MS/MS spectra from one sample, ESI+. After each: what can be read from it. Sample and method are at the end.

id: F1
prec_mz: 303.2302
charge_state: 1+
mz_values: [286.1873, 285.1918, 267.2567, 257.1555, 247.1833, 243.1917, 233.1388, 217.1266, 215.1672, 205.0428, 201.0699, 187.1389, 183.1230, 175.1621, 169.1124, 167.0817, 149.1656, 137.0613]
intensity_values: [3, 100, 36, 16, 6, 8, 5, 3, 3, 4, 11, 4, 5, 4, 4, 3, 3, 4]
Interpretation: Tentative composition C20H31O2+. A better scan would help confirm this. Much of the strong signal is not assigned to this ion. tR 7.8 min.

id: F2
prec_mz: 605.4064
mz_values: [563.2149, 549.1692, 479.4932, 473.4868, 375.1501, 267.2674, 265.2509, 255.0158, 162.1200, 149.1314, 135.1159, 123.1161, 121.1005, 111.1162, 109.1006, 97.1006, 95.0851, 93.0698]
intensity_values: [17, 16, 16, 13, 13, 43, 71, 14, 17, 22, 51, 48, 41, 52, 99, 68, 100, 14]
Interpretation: By mass alone: 149.1314 C11H17+, 135.1159 C10H15+, 123.1161 C9H15+, 121.1005 C9H13+, 111.1162 C8H15+, 109.1006 C8H13+, 97.1006 C7H13+, 95.0851 C7H11+, 93.0698 C7H9+. tR 8.9 min.

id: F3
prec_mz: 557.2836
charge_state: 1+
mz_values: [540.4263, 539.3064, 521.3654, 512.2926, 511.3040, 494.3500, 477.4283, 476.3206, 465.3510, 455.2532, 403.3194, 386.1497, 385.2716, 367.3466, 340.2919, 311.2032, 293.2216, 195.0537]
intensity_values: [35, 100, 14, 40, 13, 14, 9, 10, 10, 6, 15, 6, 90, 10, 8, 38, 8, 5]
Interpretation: Tentative composition C28H46O9P+. A better scan would help confirm this. Much of the strong signal is not assigned to this ion. tR 10.3 min.

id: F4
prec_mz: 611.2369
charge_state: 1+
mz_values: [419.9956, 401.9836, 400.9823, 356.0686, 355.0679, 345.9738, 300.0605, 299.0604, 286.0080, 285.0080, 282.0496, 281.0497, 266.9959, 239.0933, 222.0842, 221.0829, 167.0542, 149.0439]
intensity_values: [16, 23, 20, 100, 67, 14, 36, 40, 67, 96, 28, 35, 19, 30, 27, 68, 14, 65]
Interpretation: By mass alone: 149.0439 C5H9O5+. tR 11.3 min.

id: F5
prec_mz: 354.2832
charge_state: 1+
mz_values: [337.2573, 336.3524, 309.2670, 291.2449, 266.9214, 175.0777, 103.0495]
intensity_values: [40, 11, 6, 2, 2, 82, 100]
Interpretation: Mass differences fit NH3 to 337.2573. By mass alone: 103.0495 C3H7N2O2+. tR 7.9 min.

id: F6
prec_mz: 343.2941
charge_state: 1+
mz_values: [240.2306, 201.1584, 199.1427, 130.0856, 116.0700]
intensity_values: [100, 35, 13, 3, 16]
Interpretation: Tentative composition C19H39N2O3+. (p = 0.82). tR 7.2 min.
Peaks:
240.2306 C15H30NO+
201.1584 C10H21N2O2+
199.1427 C10H19N2O2+
116.0700 C5H10NO2+

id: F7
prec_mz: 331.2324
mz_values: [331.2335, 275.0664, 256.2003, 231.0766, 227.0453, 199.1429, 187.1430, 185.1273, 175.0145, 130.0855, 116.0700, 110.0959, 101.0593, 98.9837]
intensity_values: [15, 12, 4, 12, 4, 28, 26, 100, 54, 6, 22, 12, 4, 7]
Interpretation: By mass alone: 130.0855 C6H12NO2+, 116.0700 C5H10NO2+, 110.0959 C7H12N+. tR 7.7 min.

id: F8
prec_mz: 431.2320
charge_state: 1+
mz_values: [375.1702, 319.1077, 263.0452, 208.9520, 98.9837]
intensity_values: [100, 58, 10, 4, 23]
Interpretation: Mass differences fit C4H8 to 375.1702. Ranked ion formulas (unconfirmed): C25H36O4P+ (89% of fragment height). tR 10.7 min.

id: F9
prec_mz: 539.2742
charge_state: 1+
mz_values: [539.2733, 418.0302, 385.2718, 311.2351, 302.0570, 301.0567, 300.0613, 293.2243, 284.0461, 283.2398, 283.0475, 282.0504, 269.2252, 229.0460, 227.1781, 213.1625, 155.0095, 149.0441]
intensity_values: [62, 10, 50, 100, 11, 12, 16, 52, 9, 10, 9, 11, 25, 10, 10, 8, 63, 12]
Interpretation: By mass alone: 149.0441 C5H9O5+. tR 10.2 min.

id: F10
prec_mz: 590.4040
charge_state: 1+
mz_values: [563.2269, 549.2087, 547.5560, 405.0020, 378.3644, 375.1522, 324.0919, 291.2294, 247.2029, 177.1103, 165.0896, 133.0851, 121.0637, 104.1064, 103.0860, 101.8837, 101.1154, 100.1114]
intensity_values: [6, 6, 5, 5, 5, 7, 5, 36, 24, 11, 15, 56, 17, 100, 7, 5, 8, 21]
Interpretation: By mass alone: 133.0851 C6H13O3+, 104.1064 C5H14NO+, 103.0860 C4H11N2O+, 100.1114 C6H14N+. Possible markers: 133.0851 (polyethylene glycol unit), 104.1064 (choline). tR 9.2 min.

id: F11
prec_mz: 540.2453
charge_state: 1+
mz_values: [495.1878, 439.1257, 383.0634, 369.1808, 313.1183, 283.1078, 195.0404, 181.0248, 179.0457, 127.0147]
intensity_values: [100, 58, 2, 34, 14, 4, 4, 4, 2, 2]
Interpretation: Mass differences fit C2H7N to 495.1878. Ranked ion formulas (unconfirmed): C23H44NO9P2+ (100% of fragment height); C28H40NNaO6P+ (100% of fragment height). tR 7.6 min.

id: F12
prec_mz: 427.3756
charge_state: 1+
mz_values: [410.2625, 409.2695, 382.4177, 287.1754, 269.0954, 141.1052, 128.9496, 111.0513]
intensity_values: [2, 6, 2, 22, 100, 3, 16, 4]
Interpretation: The ion is C26H51O4+. A better scan would help confirm this. Much of the strong signal is not assigned to this ion. tR 5.8 min.

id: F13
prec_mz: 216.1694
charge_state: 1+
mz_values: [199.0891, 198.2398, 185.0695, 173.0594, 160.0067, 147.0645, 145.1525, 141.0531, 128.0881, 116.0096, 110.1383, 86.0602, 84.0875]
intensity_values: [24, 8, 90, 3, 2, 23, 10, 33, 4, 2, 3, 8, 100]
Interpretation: The ion is C10H22N3O2+. A better scan would help confirm this. Much of the strong signal is not assigned to this ion. tR 5.8 min.

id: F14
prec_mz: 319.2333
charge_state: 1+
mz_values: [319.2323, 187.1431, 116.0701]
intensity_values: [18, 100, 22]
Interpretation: C14H31N4O4+; most likely C14H30N4O4 as [M+H]+. No structure assigned. (p = 0.86). tR 6.1 min.
Peaks:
319.2323 C14H31N4O4+ precursor
187.1431 C9H19N2O2+
116.0701 C5H10NO2+
Possible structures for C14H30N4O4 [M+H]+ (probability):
0.20 COC(=O)NCCCNCCCCNCCCNC(=O)OC (in silico)
0.80 not listed

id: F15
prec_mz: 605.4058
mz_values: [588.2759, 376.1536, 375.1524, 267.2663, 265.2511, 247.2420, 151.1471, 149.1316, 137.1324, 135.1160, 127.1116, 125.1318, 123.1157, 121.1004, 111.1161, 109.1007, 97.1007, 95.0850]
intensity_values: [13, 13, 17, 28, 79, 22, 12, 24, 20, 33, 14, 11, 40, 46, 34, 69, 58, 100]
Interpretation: By mass alone: 151.1471 C11H19+, 149.1316 C11H17+, 137.1324 C10H17+, 135.1160 C10H15+, 127.1116 C8H15O+, 125.1318 C9H17+, 123.1157 C9H15+, 121.1004 C9H13+, 111.1161 C8H15+, 109.1007 C8H13+, 97.1007 C7H13+, 95.0850 C7H11+. tR 10.1 min.

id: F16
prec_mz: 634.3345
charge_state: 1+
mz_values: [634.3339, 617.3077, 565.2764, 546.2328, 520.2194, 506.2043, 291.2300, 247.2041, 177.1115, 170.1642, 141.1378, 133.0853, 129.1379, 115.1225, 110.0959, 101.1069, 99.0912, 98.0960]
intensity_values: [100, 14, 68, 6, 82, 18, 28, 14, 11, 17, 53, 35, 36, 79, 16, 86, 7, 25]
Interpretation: Mass differences fit NH3 to 617.3077. By mass alone: 170.1642 C9H20N3+, 141.1378 C8H17N2+, 133.0853 C6H13O3+, 129.1379 C7H17N2+, 115.1225 C6H15N2+, 110.0959 C7H12N+, 101.1069 C5H13N2+, 99.0912 C5H11N2+, 98.0960 C6H12N+. Possible markers: 133.0853 (polyethylene glycol unit). Ranked ion formulas (unconfirmed): C38H44N5O4+ (98% of fragment height). tR 8.4 min.

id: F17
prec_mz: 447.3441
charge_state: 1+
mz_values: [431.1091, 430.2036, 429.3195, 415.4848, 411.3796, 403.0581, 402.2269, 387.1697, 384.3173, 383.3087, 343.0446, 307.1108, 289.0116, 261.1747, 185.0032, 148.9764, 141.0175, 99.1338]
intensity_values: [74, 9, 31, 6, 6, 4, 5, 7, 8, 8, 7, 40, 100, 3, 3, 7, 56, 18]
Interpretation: Tentative composition C28H47O4+. Much of the strong signal is not assigned to this ion. tR 6.1 min.

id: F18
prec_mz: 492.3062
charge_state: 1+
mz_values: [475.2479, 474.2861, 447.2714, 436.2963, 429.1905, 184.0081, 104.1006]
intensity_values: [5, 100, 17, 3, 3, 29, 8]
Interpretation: The ion is C24H47NO7P+. A better scan would help confirm this. Much of the strong signal is not assigned to this ion. tR 10.0 min.

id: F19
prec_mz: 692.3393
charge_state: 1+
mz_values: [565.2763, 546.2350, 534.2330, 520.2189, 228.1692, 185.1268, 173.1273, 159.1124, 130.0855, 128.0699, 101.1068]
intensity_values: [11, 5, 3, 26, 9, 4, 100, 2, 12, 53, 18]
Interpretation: By mass alone: 173.1273 C8H17N2O2+, 130.0855 C6H12NO2+, 128.0699 C6H10NO2+, 101.1068 C5H13N2+. tR 7.8 min.

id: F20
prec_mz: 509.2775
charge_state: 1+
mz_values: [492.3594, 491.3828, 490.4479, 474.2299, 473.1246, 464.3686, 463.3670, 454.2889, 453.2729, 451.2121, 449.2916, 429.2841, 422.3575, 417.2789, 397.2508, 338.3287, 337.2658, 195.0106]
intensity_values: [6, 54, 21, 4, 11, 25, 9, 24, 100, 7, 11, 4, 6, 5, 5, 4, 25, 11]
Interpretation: Tentative composition C29H43NaO4P+. This ion alone may not settle the call. tR 10.8 min.

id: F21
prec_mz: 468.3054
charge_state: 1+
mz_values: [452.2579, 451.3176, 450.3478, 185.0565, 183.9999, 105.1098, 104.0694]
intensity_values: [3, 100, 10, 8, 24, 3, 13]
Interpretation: The ion is C22H47NO7P+. A better scan would help confirm this. Much of the strong signal is not assigned to this ion. tR 11.2 min.

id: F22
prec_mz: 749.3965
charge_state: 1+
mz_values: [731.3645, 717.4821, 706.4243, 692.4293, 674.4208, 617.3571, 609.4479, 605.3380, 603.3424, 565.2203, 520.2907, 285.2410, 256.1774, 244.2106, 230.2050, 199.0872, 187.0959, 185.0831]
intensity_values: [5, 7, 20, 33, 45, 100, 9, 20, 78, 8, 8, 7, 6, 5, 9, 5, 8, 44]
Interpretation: Mass differences fit C5H8O4 to 617.3571, C6H10O4 to 603.3424. tR 7.4 min.

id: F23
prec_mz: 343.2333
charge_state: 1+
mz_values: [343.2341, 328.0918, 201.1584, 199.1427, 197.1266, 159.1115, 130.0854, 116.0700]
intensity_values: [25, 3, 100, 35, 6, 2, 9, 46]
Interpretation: By mass alone: 130.0854 C6H12NO2+, 116.0700 C5H10NO2+. tR 6.2 min.

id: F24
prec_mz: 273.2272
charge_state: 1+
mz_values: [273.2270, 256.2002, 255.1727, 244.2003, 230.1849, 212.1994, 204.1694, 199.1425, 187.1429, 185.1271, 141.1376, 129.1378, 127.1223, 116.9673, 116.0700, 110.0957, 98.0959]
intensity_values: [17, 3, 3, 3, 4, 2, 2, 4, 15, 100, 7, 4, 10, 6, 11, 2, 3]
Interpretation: C13H29N4O2+; most likely C13H28N4O2 as [M+H]+. No structure assigned. (p = 0.70). tR 6.3 min.
Peaks:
273.2270 C13H29N4O2+ precursor
230.1849 C11H24N3O2+ (C2H5N lost)
187.1429 C9H19N2O2+ (C4H10N2 lost)
185.1271 C9H17N2O2+ (C4H12N2 lost)
141.1376 C8H17N2+
127.1223 C7H15N2+
116.0700 C5H10NO2+

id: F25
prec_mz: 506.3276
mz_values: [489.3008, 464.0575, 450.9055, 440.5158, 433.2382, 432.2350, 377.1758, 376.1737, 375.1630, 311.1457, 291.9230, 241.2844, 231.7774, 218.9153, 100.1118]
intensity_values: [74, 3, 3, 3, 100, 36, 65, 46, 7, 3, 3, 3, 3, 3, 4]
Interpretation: Mass differences fit NH3 to 489.3008. Ranked ion formulas (unconfirmed): C29H48NO4S+ (49% of fragment height). tR 10.0 min.

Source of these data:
Organism: Mus musculus
Instrument: LTQ Orbitrap Velos Pro
Material: lung
Time: 4 days
Method: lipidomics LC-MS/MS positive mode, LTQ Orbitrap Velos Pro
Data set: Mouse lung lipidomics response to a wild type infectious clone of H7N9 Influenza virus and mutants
Keywords: omics, lipidomics, H7N9
